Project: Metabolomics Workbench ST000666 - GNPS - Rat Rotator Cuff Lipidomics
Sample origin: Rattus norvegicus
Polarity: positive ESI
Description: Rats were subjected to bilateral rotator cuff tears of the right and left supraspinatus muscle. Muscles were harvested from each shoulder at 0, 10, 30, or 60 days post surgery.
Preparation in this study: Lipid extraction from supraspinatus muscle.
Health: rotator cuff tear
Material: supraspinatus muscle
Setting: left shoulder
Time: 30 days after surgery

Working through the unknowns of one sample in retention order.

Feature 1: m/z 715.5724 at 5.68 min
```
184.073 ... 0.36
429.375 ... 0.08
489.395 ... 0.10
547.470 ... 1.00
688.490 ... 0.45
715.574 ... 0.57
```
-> Tentative composition C40H80N2O6P+. A better scan would help confirm this.

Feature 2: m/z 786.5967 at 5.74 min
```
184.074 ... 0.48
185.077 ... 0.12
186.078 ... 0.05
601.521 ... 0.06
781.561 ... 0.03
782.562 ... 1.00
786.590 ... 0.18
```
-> Composition C44H85NO8P+; not identified further. Some main peaks are unassigned, so the spectrum may be mixed.

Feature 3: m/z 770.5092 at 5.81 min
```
184.073 ... 0.03
311.260 ... 0.19 "C19H35O3+"
385.272 ... 0.03
597.489 ... 1.00
738.507 ... 0.25
```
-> Tentative composition C45H73NO7P+. A better scan would help confirm this.

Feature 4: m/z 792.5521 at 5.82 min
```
184.074 ... 0.22 "C5H15NO4P+"
603.533 ... 0.02 "C39H71O4+"
604.539 ... 0.07
647.502 ... 0.05
648.507 ... 0.19
651.522 ... 0.01
788.534 ... 0.03
788.630 ... 0.01
789.532 ... 0.15
789.632 ... 0.02
790.042 ... 0.01
792.555 ... 1.00 "C45H79NO8P+ precursor"
```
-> Tentative composition C45H79NO8P+. A better scan would help confirm this.

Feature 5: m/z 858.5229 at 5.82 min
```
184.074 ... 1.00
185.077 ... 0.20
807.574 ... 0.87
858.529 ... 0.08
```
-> A weak lead: PC 40:10;O2, C48H76NO10P, [M+H]+.

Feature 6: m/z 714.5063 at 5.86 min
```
184.074 ... 0.14 "C5H15NO4P+"
185.077 ... 0.03
573.487 ... 1.00 "C37H65O4+"
704.579 ... 0.05
714.507 ... 0.61 "C39H73NO8P+ precursor"
```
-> Tentative composition C39H73NO8P+.

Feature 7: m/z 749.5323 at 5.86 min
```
542.489 ... 0.30
573.486 ... 1.00 "C37H65O4+"
577.520 ... 0.46 "C37H69O4+"
666.481 ... 0.35
714.504 ... 0.30
723.285 ... 0.02
725.555 ... 0.94
749.530 ... 0.05 "C40H78O10P+ precursor"
```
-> Ion C40H78O10P+, likely [M+H]+ of C40H77O10P; structure open. Class: Glycerophospholipids.

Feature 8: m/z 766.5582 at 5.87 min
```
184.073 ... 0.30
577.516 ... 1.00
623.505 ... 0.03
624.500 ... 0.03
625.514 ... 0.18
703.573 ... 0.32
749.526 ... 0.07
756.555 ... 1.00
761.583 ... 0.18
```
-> Tentative composition C40H81NO10P+.

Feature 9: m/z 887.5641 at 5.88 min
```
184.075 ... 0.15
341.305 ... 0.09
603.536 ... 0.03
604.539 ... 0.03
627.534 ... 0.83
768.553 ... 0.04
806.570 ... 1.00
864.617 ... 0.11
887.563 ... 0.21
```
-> Composition C47H84O13P+; not identified further. A better scan would help confirm this.

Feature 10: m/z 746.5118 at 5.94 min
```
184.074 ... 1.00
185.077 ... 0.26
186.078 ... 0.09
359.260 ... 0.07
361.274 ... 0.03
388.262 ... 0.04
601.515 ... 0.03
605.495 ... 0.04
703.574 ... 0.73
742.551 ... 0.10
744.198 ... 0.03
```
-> Tentative composition C43H73NO7P+. A better scan would help confirm this.

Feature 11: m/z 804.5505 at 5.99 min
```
146.982 ... 0.01
184.074 ... 0.09 "C5H15NO4P+"
599.503 ... 0.02 "C39H67O4+"
621.485 ... 0.11
649.515 ... 0.01
729.590 ... 0.07
745.478 ... 0.12 "C43H70O8P+ (loss of C3H9N)"
745.556 ... 0.02 "C45H78O6P+ (loss of CHNO2)"
746.561 ... 0.11
802.004 ... 0.01
804.552 ... 1.00 "C46H79NO8P+ precursor"
```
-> Likely the lipid PC 38:7 (C46H78NO8P, [M+H]+).

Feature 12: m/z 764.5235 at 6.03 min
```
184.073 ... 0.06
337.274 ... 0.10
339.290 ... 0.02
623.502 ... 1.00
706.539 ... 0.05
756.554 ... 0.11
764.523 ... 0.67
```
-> Composition C43H75NO8P+; not identified further.

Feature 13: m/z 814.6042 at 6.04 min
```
184.073 ... 1.00
550.325 ... 0.03
628.535 ... 0.03
629.546 ... 0.24
673.519 ... 0.32 "C38H74O7P+"
744.552 ... 0.28 "C41H79NO8P+ (loss of C3H6N2)"
756.554 ... 0.63 "C42H79NO8P+ (loss of C2H6N2)"
794.571 ... 0.57
802.474 ... 0.03
802.565 ... 0.14
811.995 ... 0.05
```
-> Tentative composition C44H85N3O8P+. This ion alone may not settle the call.

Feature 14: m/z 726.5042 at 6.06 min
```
523.468 ... 0.10
585.488 ... 0.23 "C38H65O4+"
599.503 ... 1.00 "C39H67O4+"
664.500 ... 0.04
726.505 ... 0.20 "C40H73NO8P+ precursor"
```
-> Tentative composition C40H73NO8P+. Class: Glycerophospholipids.

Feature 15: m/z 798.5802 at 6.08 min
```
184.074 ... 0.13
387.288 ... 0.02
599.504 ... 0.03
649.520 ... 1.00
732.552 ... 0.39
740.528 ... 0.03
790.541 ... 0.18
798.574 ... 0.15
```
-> Tentative composition C44H82N2O8P+. What was isolated is the M+1 isotope of that ion.

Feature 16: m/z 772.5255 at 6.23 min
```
290.283 ... 0.01
385.273 ... 0.42
388.260 ... 0.20 "C20H39NO4P+"
508.281 ... 0.02 "C27H43NO6P+"
631.506 ... 0.12
754.518 ... 0.01
772.526 ... 1.00 "C45H75NO7P+ precursor"
```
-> Likely the lipid PE O-40:9 (C45H74NO7P, [M+H]+).

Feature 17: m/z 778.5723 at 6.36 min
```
184.074 ... 0.43 "C5H15NO4P+"
359.258 ... 0.04 "C23H35O3+"
361.274 ... 0.13 "C23H37O3+"
388.259 ... 0.10 "C24H36O4+•"
580.532 ... 0.03
581.542 ... 0.08
606.552 ... 0.06
607.509 ... 0.11
637.517 ... 0.08
720.561 ... 0.03
730.508 ... 0.03
735.425 ... 0.04
747.560 ... 0.03
748.529 ... 0.43 "C43H75NO7P+ (loss of C2H6)"
748.571 ... 0.57
770.505 ... 0.05
770.568 ... 0.65
778.570 ... 1.00 "C45H81NO7P+ precursor"
```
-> Tentative composition C45H81NO7P+. A better scan would help confirm this.

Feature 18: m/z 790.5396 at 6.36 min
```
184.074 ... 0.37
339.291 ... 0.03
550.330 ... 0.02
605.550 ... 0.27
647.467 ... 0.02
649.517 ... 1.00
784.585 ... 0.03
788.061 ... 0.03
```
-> Tentative composition C45H77NO8P+.

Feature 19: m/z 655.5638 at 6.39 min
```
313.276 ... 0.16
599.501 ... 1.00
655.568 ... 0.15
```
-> Reads as inorganic or metal-containing ion.

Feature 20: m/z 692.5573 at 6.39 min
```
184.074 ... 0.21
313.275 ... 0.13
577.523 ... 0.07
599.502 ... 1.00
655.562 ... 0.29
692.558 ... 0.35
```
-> Reads as inorganic or metal-containing ion.

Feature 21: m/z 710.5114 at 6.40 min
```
184.075 ... 0.28 "C12H10NO+"
313.275 ... 0.08 "C19H37O3+"
350.249 ... 0.08 "C24H32NO+"
361.273 ... 0.10 "C23H37O3+"
569.496 ... 0.02
577.523 ... 0.13 "C37H69O4+"
599.500 ... 1.00 "C39H67O4+"
655.565 ... 0.27
692.496 ... 0.03
692.558 ... 0.54
710.510 ... 0.21 "C40H73NO7P+ precursor"
```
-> Ion C40H73NO7P+, likely [M+H]+ of C40H72NO7P; structure open. Class: Glycerophospholipids. A better scan would help confirm this.

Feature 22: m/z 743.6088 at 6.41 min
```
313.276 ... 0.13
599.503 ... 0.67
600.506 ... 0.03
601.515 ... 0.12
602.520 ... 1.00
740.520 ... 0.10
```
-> Candidate ion formulas, none certain: C42H83N2O8+ 0.08.

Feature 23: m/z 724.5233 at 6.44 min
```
184.074 ... 0.11 "C5H15NO4P+"
335.259 ... 0.05 "C21H35O3+"
337.274 ... 0.07 "C21H37O3+"
388.261 ... 0.04 "C20H39NO4P+"
390.278 ... 0.03
575.504 ... 0.10 "C37H67O4+"
576.506 ... 1.00
583.507 ... 0.05 "C39H67O3+"
717.546 ... 0.56
724.527 ... 0.30 "C41H75NO7P+ precursor"
```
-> Tentative composition C41H75NO7P+. A better scan would help confirm this.

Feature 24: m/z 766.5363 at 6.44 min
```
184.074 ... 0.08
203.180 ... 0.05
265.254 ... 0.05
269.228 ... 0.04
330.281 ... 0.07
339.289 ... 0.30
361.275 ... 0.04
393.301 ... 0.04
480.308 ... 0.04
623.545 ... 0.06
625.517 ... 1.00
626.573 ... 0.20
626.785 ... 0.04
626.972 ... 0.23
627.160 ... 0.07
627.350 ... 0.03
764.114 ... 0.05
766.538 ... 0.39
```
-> Composition C43H77NO8P+; not identified further.

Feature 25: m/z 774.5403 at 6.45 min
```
184.074 ... 0.18 "C5H15NO4P+"
185.077 ... 0.03
203.181 ... 0.02
265.255 ... 0.03
330.282 ... 0.03
339.291 ... 0.29 "C21H39O3+"
361.274 ... 0.02
387.290 ... 0.15 "C25H39O3+"
388.262 ... 0.06
393.302 ... 0.03
625.519 ... 1.00
633.523 ... 0.05
```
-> Tentative composition C45H77NO7P+.
